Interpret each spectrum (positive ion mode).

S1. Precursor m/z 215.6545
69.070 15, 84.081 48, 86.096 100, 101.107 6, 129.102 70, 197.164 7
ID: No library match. Formula: undetermined. RT 3.4 min.

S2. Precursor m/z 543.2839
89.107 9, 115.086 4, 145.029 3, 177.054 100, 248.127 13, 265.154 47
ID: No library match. Candidate ion formulas, none certain: C33H39N2O5+ 0.15. By mass alone: 89.107 C4H13N2+. RT 3.6 min.

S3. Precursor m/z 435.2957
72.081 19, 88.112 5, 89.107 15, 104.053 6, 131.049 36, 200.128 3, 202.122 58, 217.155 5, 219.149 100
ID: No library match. Candidate ion formulas, none certain: C23H39N4O4+ 0.77. The first would be C23H38N4O4 as [M+H]+. Assuming C23H39N4O4+: fragment formulas: 219.149 C13H19N2O+, 217.155 C10H21N2O3+, 202.122 C13H16NO+, 131.049 C9H7O+, 89.107 C4H13N2+, 88.112 C5H14N+, 72.081 C4H10N+. RT 3.8 min.

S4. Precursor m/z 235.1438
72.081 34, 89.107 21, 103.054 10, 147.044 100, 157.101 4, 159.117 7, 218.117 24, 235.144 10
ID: [M+H]+ of C13H18N2O2, probably Coumaroyl putrescin, NCCCCNC(=O)C=Cc1ccc(O)cc1. (p = 0.88). RT 3.9 min.
Fragment ions: 235.144 C13H19N2O2+ (precursor); 218.117 C13H16NO2+ (NH3 lost); 159.117 C12H15+ (CH4N2O2 lost); 157.101 C12H13+ (CH6N2O2 lost); 147.044 C9H7O2+ coumaroyl acylium; 103.054 C8H7+; 89.107 C4H13N2+ from *NCCCCN; 72.081 C4H10N+ from *CCCCN
Ranked candidates for C13H18N2O2 [M+H]+: Coumaroyl putrescin, NCCCCNC(=O)C=Cc1ccc(O)cc1: 0.88; none of these: 0.12

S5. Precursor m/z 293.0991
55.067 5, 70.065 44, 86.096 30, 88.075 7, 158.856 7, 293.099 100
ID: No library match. Formula: undetermined. By mass alone: 86.096 C5H12N+, 70.065 C4H8N+. Often a marker: 86.096 (leucine or isoleucine immonium), 70.065 (proline immonium); isomers are possible. RT 3.9 min.

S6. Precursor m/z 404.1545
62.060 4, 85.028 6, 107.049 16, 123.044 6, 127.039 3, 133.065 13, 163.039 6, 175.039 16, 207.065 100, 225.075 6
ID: [M+NH4]+ of C17H22O10; a weak lead is Sinapic acid O-glucoside, COc1cc(C=CC(=O)O)cc(OC)c1OC1OC(CO)C(O)C(O)C1O or something close to it. (p = 0.52). RT 4.2 min.
Fragment ions: 225.075 C11H13O5+; 207.065 C11H11O4+; 175.039 C10H7O3+; 163.039 C9H7O3+; 133.065 C9H9O+; 123.044 C7H7O2+; 107.049 C7H7O+; 85.028 C4H5O2+
Ranked candidates for C17H22O10 [M+NH4]+: Sinapic acid O-glucoside, COc1cc(C=CC(=O)O)cc(OC)c1OC1OC(CO)C(O)C(O)C1O: 0.44; Sinapoylhexoside, COc1cc(C=CC(=O)OC2OC(CO)C(O)C(O)C2O)cc(OC)c1O: 0.40; none of these: 0.16

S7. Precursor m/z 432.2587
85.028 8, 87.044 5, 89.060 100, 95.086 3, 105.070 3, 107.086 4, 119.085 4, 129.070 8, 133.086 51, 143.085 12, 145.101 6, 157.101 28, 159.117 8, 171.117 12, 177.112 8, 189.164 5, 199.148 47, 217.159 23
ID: Tentative composition C21H38NO8+. (p = 0.76). RT 4.2 min.
Fragment ions: 217.159 C15H21O+; 199.148 C15H19+; 189.164 C14H21+; 177.112 C8H17O4+; 171.117 C13H15+; 159.117 C12H15+; 157.101 C12H13+; 145.101 C11H13+; 143.085 C11H11+; 133.086 C6H13O3+; 129.070 C10H9+; 119.085 C9H11+; 89.060 C4H9O2+; 87.044 C4H7O2+; 85.028 C4H5O2+

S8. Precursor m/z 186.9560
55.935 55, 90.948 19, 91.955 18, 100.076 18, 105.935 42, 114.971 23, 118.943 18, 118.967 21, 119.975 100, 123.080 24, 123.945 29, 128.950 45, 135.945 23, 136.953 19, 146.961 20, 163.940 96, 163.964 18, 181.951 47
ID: Likely inorganic or metal-containing ion. (p = 0.80). RT 4.3 min.

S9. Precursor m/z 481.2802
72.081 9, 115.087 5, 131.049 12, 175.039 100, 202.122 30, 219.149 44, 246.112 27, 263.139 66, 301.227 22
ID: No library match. Candidate ion formulas, none certain: C27H37N4O4+ 0.39. By mass alone: 115.087 C5H11N2O+, 72.081 C4H10N+. RT 4.6 min.

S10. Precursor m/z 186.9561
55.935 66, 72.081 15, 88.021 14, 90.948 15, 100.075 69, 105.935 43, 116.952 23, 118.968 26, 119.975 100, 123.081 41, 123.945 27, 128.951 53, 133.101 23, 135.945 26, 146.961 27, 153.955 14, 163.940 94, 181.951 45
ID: Likely inorganic or metal-containing ion. (p = 0.80). RT 5.0 min.

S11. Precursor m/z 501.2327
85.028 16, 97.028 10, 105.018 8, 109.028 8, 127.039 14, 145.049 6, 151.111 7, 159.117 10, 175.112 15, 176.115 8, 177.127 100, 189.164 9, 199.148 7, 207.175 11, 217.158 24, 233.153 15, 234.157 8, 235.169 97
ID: Likely formula C24H36O11 ([M+H]+, ion C24H37O11+). (p = 0.90). RT 5.7 min.
Fragment ions: 235.169 C15H23O2+; 233.153 C15H21O2+; 217.158 C15H21O+; 207.175 C14H23O+; 199.148 C15H19+; 189.164 C14H21+; 177.127 C12H17O+; 175.112 C12H15O+; 159.117 C12H15+; 151.111 C10H15O+; 145.049 C6H9O4+; 127.039 C6H7O3+; 109.028 C6H5O2+; 105.018 C3H5O4+; 97.028 C5H5O2+; 85.028 C4H5O2+

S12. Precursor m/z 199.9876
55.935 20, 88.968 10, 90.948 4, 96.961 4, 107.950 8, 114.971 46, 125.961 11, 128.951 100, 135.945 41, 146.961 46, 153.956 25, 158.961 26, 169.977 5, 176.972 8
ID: Likely inorganic or metal-containing ion. (p = 0.80). RT 5.7 min.

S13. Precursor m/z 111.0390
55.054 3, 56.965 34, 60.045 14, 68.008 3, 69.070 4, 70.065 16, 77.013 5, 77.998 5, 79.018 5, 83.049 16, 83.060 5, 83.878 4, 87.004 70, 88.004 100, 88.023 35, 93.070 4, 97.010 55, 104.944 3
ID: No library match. Formula: undetermined. By mass alone: 60.045 C2H6NO+. RT 5.8 min.

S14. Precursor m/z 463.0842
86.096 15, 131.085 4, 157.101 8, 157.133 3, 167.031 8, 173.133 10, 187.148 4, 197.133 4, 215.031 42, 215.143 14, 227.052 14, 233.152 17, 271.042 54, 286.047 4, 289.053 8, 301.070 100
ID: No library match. Formula: undetermined. By mass alone: 173.133 C13H17+, 157.101 C12H13+, 86.096 C5H12N+. Often a marker: 86.096 (leucine or isoleucine immonium); isomers are possible. RT 5.9 min.

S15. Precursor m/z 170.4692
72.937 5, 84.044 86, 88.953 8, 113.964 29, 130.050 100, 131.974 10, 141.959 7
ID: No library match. Formula: undetermined. RT 6.0 min.

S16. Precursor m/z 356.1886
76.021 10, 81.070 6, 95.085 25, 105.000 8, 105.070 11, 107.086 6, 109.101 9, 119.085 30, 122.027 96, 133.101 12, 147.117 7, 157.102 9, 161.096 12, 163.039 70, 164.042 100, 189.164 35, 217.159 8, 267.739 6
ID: Tentative composition C18H30NO4S+. This spectrum alone may not be enough to confirm it. (p = 0.53). RT 6.1 min.
Fragment ions: 189.164 C14H21+; 163.039 C9H7O3+; 161.096 C11H13O+; 157.102 C12H13+; 147.117 C11H15+; 133.101 C10H13+; 122.027 C3H8NO2S+; 119.085 C9H11+; 109.101 C8H13+; 107.086 C8H11+; 105.070 C8H9+; 105.000 C3H5O2S+; 95.085 C7H11+; 81.070 C6H9+; 76.021 C2H6NS+

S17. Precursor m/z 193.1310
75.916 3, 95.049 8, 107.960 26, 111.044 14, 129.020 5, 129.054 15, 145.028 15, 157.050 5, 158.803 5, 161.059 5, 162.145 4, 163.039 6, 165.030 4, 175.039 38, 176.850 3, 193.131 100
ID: The ion is C9H18N2NaO+. This ion alone may not settle the call. RT 6.1 min.

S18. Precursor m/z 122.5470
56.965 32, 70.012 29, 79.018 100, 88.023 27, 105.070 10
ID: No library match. Formula: undetermined. RT 6.5 min.

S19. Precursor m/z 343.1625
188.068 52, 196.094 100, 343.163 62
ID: Tentative composition C17H24N2NaO4+. (p = 0.81). RT 6.7 min.
Fragment ions: 343.163 C17H24N2NaO4+ (precursor); 196.094 C8H15NNaO3+; 188.068 C9H11NNaO2+

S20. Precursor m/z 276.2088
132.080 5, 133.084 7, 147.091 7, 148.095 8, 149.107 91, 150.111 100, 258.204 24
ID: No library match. Formula: undetermined. RT 7.0 min.

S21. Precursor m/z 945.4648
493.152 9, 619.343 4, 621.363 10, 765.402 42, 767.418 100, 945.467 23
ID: Likely formula C44H74O20 ([M+Na]+, ion C44H74NaO20+). Likely class: Prenol lipids. (p = 0.84). RT 7.2 min.
Fragment ions: 945.467 C44H74NaO20+ (precursor); 767.418 C38H64NaO14+; 765.402 C38H62NaO14+; 621.363 C34H53O10+; 619.343 C32H52NaO10+; 493.152 C18H30NaO14+

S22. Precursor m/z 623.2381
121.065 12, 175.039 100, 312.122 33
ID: Tentative composition C36H35N2O8+. This ion alone may not settle the call. (p = 0.56). RT 7.7 min.
Fragment ions: 312.122 C18H18NO4+; 175.039 C10H7O3+; 121.065 C8H9O+

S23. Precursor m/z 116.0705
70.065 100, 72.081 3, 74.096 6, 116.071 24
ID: Likely Proline, O=C(O)C1CCCN1 or a close isomer (C5H9NO2, [M+H]+). (p = 0.79). RT 8.3 min.
Fragment ions: 116.071 C5H10NO2+ (precursor); 70.065 C4H8N+ (CH2O2 lost)
Ranked candidates for C5H9NO2 [M+H]+: Proline, O=C(O)C1CCCN1: 0.39; 2-(prop-1-enylamino)acetic acid, CC=CNCC(=O)O: 0.03; none of these: 0.58

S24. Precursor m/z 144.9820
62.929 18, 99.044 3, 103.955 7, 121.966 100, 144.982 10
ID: Likely inorganic or metal-containing ion. (p = 0.80). RT 8.4 min.

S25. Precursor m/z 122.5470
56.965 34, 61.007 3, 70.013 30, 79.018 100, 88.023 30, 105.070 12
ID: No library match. Formula: undetermined. RT 8.7 min.

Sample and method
Organism or sample type: Nicotiana benthamiana
Mass spectrometer: Q Exactive
Study design: Kava biosynthesis genes were transiently expressed in Nicotiana benthamiana leaves to test kavalactone pathway steps. Leaves received empty vector, single genes or gene combinations, and some were also fed deuterated cinnamic acid.
Genotype: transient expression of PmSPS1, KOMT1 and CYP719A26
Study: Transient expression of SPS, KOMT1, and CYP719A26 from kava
